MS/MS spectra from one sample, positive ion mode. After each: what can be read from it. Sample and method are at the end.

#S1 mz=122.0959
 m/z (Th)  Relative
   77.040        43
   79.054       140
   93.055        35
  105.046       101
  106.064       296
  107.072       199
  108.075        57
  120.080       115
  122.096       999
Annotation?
Ion formula probably C8H12N+. This scan alone may not settle the call. Eluted at 7.1 min.

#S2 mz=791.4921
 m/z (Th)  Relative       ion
  279.157         6
  661.356        11 C34H54NaO11+
  735.430        54 C38H64NaO12+ (C4H8 lost)
  736.432        17
  737.433         7
  788.540        10
  789.536         5
  791.492       999 precursor
Identity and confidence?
Ion formula probably C42H72NaO12+. This scan alone may not settle the call. Estimated probability 0.75. Eluted at 7.2 min.

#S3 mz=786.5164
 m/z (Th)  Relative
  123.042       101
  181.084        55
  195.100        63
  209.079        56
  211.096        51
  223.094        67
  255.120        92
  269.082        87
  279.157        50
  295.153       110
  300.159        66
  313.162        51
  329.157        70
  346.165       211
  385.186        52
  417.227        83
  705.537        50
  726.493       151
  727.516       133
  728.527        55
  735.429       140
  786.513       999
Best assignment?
Precursor loses C2H4O2 to 726.493. Eluted at 7.2 min.

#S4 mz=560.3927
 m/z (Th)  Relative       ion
  123.041        93
  137.057        67
  179.069        77 C10H11O3+
  181.082        83
  190.123        52 C12H16NO+
  197.077        51 C8H14NaO4+
  209.079        69 C9H14NaO4+
  234.112        58 C13H16NO3+
  236.127        83 C13H18NO3+
  237.110        45 C11H18NaO4+
  252.125        80
  255.120        63 C11H20NaO5+
  313.162        45 C14H26NaO6+
  329.156        43
  388.247        73 C21H35NNaO4+
  448.268       200 C23H39NNaO6+
  449.276        61
  500.372       108
  501.379        65
  503.339        54
  558.382       102
  560.393       999 precursor
What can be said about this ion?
Ion formula probably C31H55NNaO6+. This scan alone may not settle the call. Estimated probability 0.72. Eluted at 6.7 min.

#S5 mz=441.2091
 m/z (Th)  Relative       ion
  121.061       395
  123.040       550
  137.056       428
  138.064       270
  164.082       253
  177.090       481
  179.103       266 C9H16NaO2+
  181.083       701 C8H14NaO3+
  183.062       266 C7H12NaO4+
  193.083       465 C9H14NaO3+
  195.099       595 C9H16NaO3+
  197.080       462 C10H13O4+
  207.099       370 C10H16NaO3+
  209.079       681 C9H14NaO4+
  221.116       251 C13H17O3+
  223.094       354 C10H16NaO4+
  237.110       999 C11H18NaO4+
  251.089       344 C11H16NaO5+
  251.124       683 C12H20NaO4+
  255.119       599 C11H20NaO5+
  267.121       309
  311.151       297
Identity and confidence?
C20H34NaO9+; most likely C20H34O9 as [M+Na]+. No structure assigned. This scan alone may not settle the call. Estimated probability 0.81. Eluted at 7.1 min.

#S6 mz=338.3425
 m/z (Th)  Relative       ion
  256.264       999 C16H34NO+ (C6H10 lost)
  257.267       145
  338.342       191 precursor
Best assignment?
[M+H]+ of C22H43NO; probably N-cyclohexylhexadecanamide, CCCCCCCCCCCCCCCC(=O)NC1CCCCC1 or a near isomer. Likely class: Fatty Acyls. Estimated probability 0.75. Eluted at 6.7 min.
Structure candidates for C22H43NO [M+H]+, most likely first: N-cyclohexylhexadecanamide, CCCCCCCCCCCCCCCC(=O)NC1CCCCC1, p=75%; none of these, p=25%

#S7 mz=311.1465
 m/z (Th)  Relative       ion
   81.069       243   C6H9+
   83.085       391  C6H11+
   93.070       243   C7H9+
   97.064       208  C6H9O+
  111.043       277
  116.106       279
  119.085       292  C9H11+
  121.063       223 C6H10NaO+
  123.042       612
  123.081       294 C8H11O+
  123.117       271  C9H15+
  125.023       286 C6H5O3+
  139.076       269
  139.108       219
  181.084       999
  183.062       460 C7H12NaO4+
  221.116       277 C13H17O3+ (CH7NaO3 lost)
  237.108       256
  251.124       700 C12H20NaO4+ (C2H4O2 lost)
  309.134       440
  309.168       266
  311.143       438 precursor
What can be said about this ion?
Ion formula probably C14H24NaO6+. This scan alone may not settle the call. Estimated probability 0.70. Eluted at 6.6 min.

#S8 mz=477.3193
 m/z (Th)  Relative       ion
  107.049        16
  121.062        15
  123.040        19
  123.080        15
  125.059        99 C7H9O2+
  135.043        59 C8H7O2+
  153.054       483 C8H9O3+
  154.058        41
  171.065       356 C8H11O4+
  172.070        41
  195.099        17
  236.128        16
  253.069        19
  305.174        69
  365.194       209 C18H30NaO6+
  366.196        58
  417.297       115 C24H42NaO4+ (C2H4O2 lost)
  418.297        31
  475.336        18
  475.406        31
  477.320       999 precursor
What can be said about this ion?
C26H46NaO6+; most likely C26H46O6 as [M+Na]+. No structure assigned. Estimated probability 0.89. Eluted at 6.7 min.
Structure candidates for C26H46O6 [M+Na]+, most likely first: CCCCC(CC)COC(=O)C1CCC(OC(C)=O)CC1C(=O)OCC(CC)CCCC (in silico), p=6%; CCCCC(CC)COC(=O)C1CC(OC(C)=O)CC(C(=O)OCC(CC)CCCC)C1 (in silico), p=4%; none of these, p=90%

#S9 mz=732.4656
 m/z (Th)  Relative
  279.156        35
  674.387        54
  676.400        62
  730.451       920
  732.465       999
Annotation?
Ranked ion formulas (unconfirmed): C39H67NNaO10+ (92% of fragment height). Eluted at 6.7 min.

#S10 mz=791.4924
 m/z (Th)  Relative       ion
  661.356         6 C34H54NaO11+
  735.430        49 C38H64NaO12+ (C4H8 lost)
  736.433        21
  791.492       999 precursor
Which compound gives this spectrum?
Ion formula probably C42H72NaO12+. This scan alone may not settle the call. Estimated probability 0.75. Eluted at 7.1 min.

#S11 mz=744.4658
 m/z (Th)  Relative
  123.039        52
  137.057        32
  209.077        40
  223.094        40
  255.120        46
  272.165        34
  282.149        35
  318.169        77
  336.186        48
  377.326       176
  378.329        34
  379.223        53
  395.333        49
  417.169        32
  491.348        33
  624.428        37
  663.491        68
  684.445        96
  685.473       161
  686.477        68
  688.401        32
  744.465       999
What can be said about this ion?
Precursor loses C4H8 to 688.401, C2H4O2 to 684.445. Eluted at 6.8 min.

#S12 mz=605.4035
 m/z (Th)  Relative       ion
  123.041        31
  137.056        22
  151.075        21 C9H11O2+
  179.069        36 C10H11O3+
  181.084        21 C8H14NaO3+
  197.079        46 C8H14NaO4+
  207.064        28 C11H11O4+
  209.078        15 C9H14NaO4+
  225.076       136 C11H13O5+
  281.138        15 C15H21O5+
  321.128        20
  329.157        17
  381.153        32
  433.254        33 C23H38NaO6+
  493.277       179 C25H42NaO8+
  494.281        40
  495.283        18
  545.380        58 C31H54NaO6+ (C2H4O2 lost)
  546.386        19
  602.440        35
  603.436        21
  605.404       999 precursor
Best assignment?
Ion formula probably C33H58NaO8+. Estimated probability 0.69. Eluted at 7.1 min.

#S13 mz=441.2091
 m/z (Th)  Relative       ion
  121.062       446 C6H10NaO+
  123.040       999
  137.057       378
  137.095       239 C9H13O+
  163.069       243
  164.079       240
  177.088       281 C9H14NaO2+
  179.067       252 C8H12NaO3+
  181.083       534 C8H14NaO3+
  193.083       390 C9H14NaO3+
  195.100       378 C9H16NaO3+
  197.076       352
  209.078       619 C9H14NaO4+
  221.117       357 C13H17O3+
  235.127       307
  237.108       556 C11H18NaO4+
  237.138       274
  251.123       237 C12H20NaO4+
  255.119       446 C11H20NaO5+
  267.121       442 C12H20NaO5+
  295.152       252 C14H24NaO5+
  439.231       478
Annotation?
C20H34NaO9+; most likely C20H34O9 as [M+Na]+. No structure assigned. This scan alone may not settle the call. Estimated probability 0.81. Eluted at 6.9 min.

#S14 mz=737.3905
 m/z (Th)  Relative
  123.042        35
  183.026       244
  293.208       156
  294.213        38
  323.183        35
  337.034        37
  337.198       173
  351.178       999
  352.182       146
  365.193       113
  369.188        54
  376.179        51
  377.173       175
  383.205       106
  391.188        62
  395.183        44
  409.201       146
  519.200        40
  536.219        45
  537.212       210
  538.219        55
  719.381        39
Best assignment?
Ranked ion formulas (unconfirmed): C43H53N4O7+ (100% of fragment height). Eluted at 6.5 min.

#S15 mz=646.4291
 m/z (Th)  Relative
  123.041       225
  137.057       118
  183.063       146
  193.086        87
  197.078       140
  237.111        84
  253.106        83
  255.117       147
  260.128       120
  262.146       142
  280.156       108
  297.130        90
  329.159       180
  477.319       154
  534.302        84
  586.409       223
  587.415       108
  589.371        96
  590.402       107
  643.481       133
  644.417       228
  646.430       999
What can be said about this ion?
Not annotated. Eluted at 6.7 min.

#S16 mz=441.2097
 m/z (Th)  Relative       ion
  121.062       404 C6H10NaO+
  123.041       999
  137.057       474
  163.072       162 C8H12NaO2+
  165.052       325 C7H10NaO3+
  179.069       173 C10H11O3+
  179.102       151
  181.083       700 C8H14NaO3+
  193.083       431 C9H14NaO3+
  195.102       152 C11H15O3+
  197.079       267 C10H13O4+
  205.081       187
  209.079       503 C11H13O4+
  223.094       152 C10H16NaO4+
  237.111       610 C13H17O4+
  251.093       154
  251.122       257
  253.104       178 C11H18NaO5+
  255.119       468 C11H20NaO5+
  267.120       310 C12H20NaO5+
  311.146       290
  439.225       274
What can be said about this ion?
C20H34NaO9+; most likely C20H34O9 as [M+Na]+. No structure assigned. This scan alone may not settle the call. Estimated probability 0.80. Eluted at 7.2 min.

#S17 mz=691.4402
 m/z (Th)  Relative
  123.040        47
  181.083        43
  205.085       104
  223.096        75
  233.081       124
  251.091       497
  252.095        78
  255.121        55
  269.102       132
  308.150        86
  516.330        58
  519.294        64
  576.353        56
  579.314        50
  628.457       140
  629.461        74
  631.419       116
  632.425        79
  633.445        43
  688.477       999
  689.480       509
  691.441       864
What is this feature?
C37H64NaO10+; most likely C37H64O10 as [M+Na]+. No structure assigned. Eluted at 7.1 min.

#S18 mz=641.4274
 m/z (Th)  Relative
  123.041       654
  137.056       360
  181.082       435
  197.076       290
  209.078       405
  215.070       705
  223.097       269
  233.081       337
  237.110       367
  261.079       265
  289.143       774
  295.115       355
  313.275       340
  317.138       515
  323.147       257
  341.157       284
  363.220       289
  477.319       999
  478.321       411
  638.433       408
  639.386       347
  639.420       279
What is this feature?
Ion formula probably C35H61O10+. This ion alone may not settle the call. Eluted at 6.8 min.

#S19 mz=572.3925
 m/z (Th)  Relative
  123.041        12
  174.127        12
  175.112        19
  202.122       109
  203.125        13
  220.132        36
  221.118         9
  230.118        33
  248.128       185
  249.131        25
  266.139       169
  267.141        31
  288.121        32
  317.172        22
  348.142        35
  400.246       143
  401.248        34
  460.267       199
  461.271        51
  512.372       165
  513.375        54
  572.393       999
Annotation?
Precursor loses C2H4O2 to 512.372. Low-mass fragments fit 174.127 C12H16N+. Eluted at 6.8 min.

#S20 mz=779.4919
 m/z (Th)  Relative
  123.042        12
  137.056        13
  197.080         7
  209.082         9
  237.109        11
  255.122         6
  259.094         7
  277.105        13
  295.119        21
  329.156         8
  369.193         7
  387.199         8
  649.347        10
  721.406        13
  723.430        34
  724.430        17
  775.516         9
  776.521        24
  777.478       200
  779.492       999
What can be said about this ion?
Ion formula probably C43H71O12+. This scan alone may not settle the call. Eluted at 7.0 min.

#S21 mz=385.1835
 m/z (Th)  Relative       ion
  121.061       329 C6H10NaO+
  123.042       888
  125.021       167 C4H6NaO3+
  137.057       392
  138.062       124
  163.072       206 C8H12NaO2+
  164.078       136
  165.052       165 C7H10NaO3+
  179.067       199 C8H12NaO3+
  181.082       201 C8H14NaO3+
  183.063       635 C7H12NaO4+
  193.083       171 C9H14NaO3+
  195.101       181 C11H15O3+
  197.077       144 C8H14NaO4+
  209.080       172 C11H13O4+
  223.094       136 C10H16NaO4+
  237.107       143
  251.127       160 C14H19O4+
  253.106       223
  255.120       999 C11H20NaO5+
  383.241       159
  385.184       172 precursor
Best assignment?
Ion formula probably C17H30NaO8+. Estimated probability 0.60. Eluted at 7.2 min.

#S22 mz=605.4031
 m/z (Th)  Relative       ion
  133.064        24  C9H9O+
  161.060        51 C10H9O2+
  179.070        55 C10H11O3+
  189.054        26 C11H9O3+
  197.080        22 C10H13O4+
  207.065       110 C11H11O4+
  225.076       397 C11H13O5+
  226.079        41
  281.139        16 C15H21O5+
  299.150        18 C15H23O6+
  321.132        30 C17H21O6+
  433.257       124 C23H38NaO6+
  434.260        35
  489.319        15
  490.313        35
  493.278       111 C25H42NaO8+
  494.282        19
  545.381       263 C31H54NaO6+ (C2H4O2 lost)
  546.386        69
  602.439       127
  603.441        73
  605.403       999 precursor
Annotation?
Ion formula probably C33H58NaO8+. Estimated probability 0.58. Eluted at 7.1 min.

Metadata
Organism: Tetracladium marchalianum
Acquired on: impact HD
Preparation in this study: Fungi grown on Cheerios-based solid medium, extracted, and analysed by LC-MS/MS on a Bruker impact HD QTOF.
Material: fungal culture extract
Medium: Cheerios-based medium
Study: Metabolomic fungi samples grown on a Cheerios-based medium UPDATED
Tags: Metabolomic, fungi, Microbes, Cheerios
Repository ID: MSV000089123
